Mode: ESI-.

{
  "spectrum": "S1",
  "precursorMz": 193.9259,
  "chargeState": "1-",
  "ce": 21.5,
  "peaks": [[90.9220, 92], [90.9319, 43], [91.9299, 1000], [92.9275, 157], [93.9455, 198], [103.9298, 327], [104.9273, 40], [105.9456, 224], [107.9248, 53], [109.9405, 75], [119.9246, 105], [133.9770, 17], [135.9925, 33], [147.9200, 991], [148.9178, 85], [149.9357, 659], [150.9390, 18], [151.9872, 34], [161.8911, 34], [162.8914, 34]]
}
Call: Likely inorganic or metal-containing ion. Elutes at 1277 s.

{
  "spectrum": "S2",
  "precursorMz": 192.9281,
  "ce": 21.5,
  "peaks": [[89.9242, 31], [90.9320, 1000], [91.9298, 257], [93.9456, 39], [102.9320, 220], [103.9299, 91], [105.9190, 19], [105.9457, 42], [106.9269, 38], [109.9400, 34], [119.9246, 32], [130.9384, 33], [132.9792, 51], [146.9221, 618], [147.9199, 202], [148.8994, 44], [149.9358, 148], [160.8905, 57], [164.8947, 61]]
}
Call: Likely inorganic or metal-containing ion. Elutes at 1277 s.

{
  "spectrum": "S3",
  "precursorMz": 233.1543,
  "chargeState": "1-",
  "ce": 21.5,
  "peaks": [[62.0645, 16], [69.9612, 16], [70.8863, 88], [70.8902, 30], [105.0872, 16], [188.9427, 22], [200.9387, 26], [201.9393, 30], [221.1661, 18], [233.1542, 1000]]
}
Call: Likely inorganic or metal-containing ion. Elutes at 1277 s.

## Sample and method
Species: Solanum lycopersicum
Acquired on: Thermo Q Exactive Plus Orbitrap
Run details: material: roots; extract: isopropanol/chloroform/methanol lipid extraction; strain: Moneymaker; method: C30 reversed phase, negative mode; treatment: control (no waterlogging); chromatography: Reversed phase; Thermo Accucore C30 (150 x 2.1mm,2.6um)
Dataset: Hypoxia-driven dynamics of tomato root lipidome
